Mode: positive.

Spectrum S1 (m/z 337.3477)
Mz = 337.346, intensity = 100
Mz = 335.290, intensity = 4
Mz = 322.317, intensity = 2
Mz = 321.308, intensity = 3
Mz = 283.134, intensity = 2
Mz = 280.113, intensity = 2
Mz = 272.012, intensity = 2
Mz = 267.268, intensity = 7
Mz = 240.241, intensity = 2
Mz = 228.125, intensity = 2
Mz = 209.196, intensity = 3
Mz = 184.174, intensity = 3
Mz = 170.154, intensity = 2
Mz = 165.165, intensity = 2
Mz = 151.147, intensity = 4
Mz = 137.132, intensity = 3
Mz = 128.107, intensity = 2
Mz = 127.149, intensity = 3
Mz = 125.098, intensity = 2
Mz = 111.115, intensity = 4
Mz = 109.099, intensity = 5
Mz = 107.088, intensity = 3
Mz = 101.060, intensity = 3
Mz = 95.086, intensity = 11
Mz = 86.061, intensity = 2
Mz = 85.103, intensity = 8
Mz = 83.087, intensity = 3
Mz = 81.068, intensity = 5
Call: Tentative composition C23H45O+. A better scan would help confirm this. Retention time: 8.6 min.

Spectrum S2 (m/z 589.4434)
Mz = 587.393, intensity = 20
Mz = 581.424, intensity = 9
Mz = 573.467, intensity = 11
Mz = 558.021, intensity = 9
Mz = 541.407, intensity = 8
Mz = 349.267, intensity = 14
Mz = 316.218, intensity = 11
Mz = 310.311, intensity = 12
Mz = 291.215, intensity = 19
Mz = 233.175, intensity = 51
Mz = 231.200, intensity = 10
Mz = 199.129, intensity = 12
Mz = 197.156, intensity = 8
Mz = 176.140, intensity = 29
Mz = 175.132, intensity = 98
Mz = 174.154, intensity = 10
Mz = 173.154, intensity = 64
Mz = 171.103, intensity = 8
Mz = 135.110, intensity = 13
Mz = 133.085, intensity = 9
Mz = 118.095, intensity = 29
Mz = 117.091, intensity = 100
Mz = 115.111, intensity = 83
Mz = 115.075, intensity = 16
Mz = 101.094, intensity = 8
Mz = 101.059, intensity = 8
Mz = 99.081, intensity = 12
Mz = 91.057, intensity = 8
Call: Tentative composition C36H61O6+. A better scan would help confirm this. Confidence 0.75. Retention time: 8.6 min.
Assigned peaks: 316.218 C24H28+•; 291.215 C15H31O5+; 233.175 C12H25O4+; 175.132 C9H19O3+; 173.154 C10H21O2+; 117.091 C6H13O2+; 115.111 C7H15O+; 115.075 C6H11O2+; 101.059 C5H9O2+; 99.081 C6H11O+

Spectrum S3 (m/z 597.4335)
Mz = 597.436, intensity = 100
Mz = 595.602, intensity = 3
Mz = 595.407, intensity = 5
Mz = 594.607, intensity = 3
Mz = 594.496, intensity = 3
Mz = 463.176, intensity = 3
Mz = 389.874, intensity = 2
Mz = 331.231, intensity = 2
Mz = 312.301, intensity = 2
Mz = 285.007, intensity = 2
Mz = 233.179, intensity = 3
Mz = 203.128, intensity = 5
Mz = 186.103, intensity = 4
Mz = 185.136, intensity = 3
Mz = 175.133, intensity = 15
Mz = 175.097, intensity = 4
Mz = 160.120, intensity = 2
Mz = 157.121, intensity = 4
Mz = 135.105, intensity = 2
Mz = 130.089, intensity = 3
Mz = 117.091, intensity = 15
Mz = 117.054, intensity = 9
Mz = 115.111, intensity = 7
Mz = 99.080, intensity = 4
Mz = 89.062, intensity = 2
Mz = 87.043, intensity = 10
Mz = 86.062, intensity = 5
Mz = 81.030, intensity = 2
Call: Tentative composition C32H62NaO8+. Another ion of the same compound would help confirm this. Confidence 0.70. Retention time: 8.7 min.
Assigned peaks: 597.436 C32H62NaO8+ (precursor); 203.128 C10H19O4+; 186.103 C13H14O+•; 175.133 C9H19O3+; 175.097 C8H15O4+; 157.121 C9H17O2+; 117.091 C6H13O2+; 117.054 C5H9O3+; 115.111 C7H15O+; 99.080 C6H11O+; 87.043 C4H7O2+

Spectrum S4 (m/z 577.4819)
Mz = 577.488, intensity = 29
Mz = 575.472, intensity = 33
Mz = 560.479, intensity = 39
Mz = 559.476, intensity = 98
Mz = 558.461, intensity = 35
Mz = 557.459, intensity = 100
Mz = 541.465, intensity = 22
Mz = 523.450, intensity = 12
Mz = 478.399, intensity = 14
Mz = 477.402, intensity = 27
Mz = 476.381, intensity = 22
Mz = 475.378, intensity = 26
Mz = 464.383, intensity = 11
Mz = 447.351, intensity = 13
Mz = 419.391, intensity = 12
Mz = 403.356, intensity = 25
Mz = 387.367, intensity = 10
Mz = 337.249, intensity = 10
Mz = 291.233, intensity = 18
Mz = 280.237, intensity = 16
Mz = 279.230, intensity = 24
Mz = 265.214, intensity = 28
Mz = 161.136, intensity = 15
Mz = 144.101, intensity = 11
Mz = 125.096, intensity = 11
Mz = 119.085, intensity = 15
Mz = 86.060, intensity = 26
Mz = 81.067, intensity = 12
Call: Tentative composition C36H65O5+. Retention time: 8.5 min.

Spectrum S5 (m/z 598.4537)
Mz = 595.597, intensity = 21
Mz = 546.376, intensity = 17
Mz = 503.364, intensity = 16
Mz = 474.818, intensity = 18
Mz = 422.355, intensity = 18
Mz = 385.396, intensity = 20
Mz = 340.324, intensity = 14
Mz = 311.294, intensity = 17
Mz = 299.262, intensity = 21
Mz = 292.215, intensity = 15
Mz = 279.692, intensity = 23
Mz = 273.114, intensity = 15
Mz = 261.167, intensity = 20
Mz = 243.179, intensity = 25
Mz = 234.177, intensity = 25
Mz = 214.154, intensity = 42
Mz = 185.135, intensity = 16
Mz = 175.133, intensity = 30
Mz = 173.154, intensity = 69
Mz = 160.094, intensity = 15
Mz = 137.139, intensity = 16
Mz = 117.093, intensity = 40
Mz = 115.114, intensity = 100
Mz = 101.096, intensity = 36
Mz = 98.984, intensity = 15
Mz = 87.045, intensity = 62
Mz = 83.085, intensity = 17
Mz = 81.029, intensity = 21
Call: Tentative composition C30H64NO10+. A better scan would help confirm this. Retention time: 8.6 min.

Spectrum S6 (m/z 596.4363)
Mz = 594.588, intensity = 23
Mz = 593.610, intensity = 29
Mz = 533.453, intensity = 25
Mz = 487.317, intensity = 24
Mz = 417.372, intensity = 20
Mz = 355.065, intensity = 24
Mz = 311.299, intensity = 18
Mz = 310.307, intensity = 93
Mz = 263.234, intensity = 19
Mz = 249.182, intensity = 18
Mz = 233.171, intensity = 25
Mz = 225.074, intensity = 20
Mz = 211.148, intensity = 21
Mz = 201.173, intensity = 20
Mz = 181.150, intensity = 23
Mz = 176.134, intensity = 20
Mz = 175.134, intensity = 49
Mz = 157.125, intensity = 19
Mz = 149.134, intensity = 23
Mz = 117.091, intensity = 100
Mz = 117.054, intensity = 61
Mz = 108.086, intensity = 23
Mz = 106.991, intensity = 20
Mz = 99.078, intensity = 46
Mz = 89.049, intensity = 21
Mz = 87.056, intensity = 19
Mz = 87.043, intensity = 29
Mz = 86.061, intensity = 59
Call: Tentative composition C30H62NO10+. Some main peaks are unassigned, so the spectrum may be mixed. Retention time: 8.7 min.

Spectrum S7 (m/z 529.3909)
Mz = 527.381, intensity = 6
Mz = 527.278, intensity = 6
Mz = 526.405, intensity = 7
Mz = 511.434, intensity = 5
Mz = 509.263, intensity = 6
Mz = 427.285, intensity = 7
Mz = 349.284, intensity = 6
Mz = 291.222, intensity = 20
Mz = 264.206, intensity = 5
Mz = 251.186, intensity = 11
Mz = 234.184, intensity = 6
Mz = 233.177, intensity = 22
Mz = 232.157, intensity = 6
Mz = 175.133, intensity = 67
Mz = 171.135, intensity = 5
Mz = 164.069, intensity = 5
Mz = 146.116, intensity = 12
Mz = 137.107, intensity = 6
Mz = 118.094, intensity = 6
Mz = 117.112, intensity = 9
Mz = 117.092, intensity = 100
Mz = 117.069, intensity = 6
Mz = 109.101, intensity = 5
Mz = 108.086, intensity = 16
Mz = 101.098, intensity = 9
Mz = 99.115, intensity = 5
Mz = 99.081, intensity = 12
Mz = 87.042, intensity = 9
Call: Tentative composition C33H53O5+. A better scan would help confirm this. Retention time: 8.6 min.

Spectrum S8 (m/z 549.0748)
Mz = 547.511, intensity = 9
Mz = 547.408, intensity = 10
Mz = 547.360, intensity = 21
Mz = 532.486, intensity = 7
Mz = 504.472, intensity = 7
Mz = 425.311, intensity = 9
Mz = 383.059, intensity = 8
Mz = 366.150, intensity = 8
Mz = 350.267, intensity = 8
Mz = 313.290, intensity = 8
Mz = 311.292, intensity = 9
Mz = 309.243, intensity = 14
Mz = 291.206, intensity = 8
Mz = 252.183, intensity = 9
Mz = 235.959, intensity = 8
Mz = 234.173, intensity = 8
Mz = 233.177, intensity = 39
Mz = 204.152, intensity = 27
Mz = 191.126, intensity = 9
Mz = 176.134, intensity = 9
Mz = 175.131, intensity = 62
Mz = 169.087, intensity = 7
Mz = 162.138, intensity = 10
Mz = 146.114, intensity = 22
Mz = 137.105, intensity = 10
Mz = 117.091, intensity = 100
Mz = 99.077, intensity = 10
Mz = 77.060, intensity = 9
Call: By mass alone: 169.087 C9H13O3+, 77.060 C3H9O2+. Retention time: 8.7 min.

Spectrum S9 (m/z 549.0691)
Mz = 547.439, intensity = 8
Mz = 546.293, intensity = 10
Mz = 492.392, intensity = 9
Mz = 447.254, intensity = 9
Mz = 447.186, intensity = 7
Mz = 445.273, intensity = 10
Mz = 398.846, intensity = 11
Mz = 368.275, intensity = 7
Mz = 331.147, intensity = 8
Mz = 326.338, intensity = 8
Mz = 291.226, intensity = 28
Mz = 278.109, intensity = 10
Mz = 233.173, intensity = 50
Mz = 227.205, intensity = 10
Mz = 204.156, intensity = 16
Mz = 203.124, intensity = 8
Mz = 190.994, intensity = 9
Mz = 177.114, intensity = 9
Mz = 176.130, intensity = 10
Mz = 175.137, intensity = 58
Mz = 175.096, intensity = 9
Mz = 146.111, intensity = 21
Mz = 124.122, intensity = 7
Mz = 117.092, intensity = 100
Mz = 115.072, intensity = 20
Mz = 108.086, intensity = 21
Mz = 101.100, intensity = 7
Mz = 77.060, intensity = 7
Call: By mass alone: 117.092 C6H13O2+, 77.060 C3H9O2+. Retention time: 8.7 min.

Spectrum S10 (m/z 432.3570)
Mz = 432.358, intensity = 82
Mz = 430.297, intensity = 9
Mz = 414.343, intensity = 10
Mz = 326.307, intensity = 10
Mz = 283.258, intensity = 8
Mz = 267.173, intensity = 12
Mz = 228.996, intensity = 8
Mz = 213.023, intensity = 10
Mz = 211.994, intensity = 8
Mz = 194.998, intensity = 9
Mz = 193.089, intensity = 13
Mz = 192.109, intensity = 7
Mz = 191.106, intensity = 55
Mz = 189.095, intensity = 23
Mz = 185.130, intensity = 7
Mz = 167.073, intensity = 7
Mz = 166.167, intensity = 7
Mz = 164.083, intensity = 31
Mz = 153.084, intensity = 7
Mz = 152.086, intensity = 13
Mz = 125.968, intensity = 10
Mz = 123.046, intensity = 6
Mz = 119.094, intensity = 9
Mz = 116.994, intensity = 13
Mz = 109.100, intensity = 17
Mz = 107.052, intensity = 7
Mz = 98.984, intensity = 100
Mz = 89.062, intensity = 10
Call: By mass alone: 109.100 C8H13+. Retention time: 8.4 min.

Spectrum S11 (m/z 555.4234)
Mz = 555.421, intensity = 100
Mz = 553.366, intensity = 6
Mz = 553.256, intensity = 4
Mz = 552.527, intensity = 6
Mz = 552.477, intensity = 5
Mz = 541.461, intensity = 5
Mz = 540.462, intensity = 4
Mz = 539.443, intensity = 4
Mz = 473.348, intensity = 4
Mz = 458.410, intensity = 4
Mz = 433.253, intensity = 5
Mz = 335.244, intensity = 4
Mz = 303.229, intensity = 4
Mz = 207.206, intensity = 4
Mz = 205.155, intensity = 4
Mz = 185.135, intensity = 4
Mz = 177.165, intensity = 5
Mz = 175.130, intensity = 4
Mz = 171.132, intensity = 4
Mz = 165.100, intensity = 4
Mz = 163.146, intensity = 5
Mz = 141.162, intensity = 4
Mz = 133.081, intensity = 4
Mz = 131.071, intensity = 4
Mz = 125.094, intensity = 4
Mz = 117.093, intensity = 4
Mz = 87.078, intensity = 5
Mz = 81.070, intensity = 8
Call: Tentative composition C30H60NaO7+. A better scan would help confirm this. Retention time: 8.6 min.

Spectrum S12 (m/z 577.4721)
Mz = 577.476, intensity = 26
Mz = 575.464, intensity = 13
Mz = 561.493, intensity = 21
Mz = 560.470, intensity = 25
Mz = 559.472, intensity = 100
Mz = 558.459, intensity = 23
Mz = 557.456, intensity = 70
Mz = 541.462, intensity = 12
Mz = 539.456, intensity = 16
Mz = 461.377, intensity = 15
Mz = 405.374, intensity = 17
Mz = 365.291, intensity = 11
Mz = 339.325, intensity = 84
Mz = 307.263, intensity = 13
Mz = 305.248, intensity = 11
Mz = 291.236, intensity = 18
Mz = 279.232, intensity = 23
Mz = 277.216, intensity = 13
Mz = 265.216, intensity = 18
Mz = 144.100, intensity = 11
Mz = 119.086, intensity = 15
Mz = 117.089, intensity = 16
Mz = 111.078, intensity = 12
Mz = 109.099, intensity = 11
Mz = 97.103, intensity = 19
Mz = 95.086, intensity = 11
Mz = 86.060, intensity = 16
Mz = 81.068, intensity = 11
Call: By mass alone: 119.086 C9H11+, 95.086 C7H11+, 86.060 C4H8NO+. Retention time: 8.6 min.

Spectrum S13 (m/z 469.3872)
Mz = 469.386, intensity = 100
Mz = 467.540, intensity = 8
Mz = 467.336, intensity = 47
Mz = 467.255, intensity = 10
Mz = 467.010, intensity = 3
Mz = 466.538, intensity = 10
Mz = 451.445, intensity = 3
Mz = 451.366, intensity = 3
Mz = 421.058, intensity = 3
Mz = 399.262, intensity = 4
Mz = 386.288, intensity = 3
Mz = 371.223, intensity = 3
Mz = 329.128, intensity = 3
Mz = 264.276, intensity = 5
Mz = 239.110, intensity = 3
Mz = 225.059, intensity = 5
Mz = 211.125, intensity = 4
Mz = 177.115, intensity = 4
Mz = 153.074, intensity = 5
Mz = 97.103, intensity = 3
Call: Tentative composition C26H54NaO5+. Another ion of the same compound would help confirm this. Retention time: 8.5 min.

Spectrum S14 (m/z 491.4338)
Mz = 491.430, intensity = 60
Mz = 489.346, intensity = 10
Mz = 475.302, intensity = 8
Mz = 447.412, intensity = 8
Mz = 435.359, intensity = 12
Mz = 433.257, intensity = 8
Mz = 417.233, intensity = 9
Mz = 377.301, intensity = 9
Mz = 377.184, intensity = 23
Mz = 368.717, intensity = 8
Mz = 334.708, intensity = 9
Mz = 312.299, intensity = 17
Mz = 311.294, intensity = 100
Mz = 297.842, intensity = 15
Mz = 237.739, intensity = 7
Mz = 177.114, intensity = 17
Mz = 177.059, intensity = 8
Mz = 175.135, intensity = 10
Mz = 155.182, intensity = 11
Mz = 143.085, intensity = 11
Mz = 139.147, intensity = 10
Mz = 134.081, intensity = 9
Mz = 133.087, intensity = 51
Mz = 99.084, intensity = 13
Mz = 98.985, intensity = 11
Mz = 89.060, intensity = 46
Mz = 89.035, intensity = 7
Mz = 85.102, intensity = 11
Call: Composition C28H59O6+; not identified further. A better scan would help confirm this. Some main peaks are unassigned, so the spectrum may be mixed. Retention time: 8.4 min.

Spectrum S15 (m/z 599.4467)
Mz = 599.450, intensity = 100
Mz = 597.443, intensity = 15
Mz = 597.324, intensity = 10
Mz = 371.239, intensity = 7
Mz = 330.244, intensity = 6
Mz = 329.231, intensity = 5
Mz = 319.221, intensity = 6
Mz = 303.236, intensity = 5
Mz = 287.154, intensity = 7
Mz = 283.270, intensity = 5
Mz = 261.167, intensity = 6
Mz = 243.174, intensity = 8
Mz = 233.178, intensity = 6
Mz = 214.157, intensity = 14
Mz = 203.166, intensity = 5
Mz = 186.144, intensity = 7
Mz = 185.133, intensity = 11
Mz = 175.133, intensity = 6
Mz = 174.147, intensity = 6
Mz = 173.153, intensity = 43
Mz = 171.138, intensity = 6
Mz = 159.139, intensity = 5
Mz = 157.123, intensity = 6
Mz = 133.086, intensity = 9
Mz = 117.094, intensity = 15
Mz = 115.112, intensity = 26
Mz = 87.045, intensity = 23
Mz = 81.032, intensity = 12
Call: Tentative composition C32H64NaO8+. Another ion of the same compound would help confirm this. Confidence 0.58. Retention time: 8.6 min.
Assigned peaks: 371.239 C18H36NaO6+; 243.174 C17H23O+; 185.133 C14H17+; 175.133 C9H19O3+; 173.153 C10H21O2+; 171.138 C10H19O2+; 115.112 C7H15O+; 87.045 C4H7O2+; 81.032 C5H5O+

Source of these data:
Sample origin: Homo sapiens
MS platform: maXis impact HD
Study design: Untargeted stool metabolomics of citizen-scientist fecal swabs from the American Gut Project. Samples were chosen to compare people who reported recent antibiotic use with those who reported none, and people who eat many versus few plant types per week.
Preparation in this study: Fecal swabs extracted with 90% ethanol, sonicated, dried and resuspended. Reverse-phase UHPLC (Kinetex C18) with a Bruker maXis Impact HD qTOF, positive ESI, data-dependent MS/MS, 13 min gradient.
Extract: 90% ethanol-water
Material: stool (fecal swab)
Method: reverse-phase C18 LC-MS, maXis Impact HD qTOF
Dataset: American Gut Phase 1 - Metabolomics
Repository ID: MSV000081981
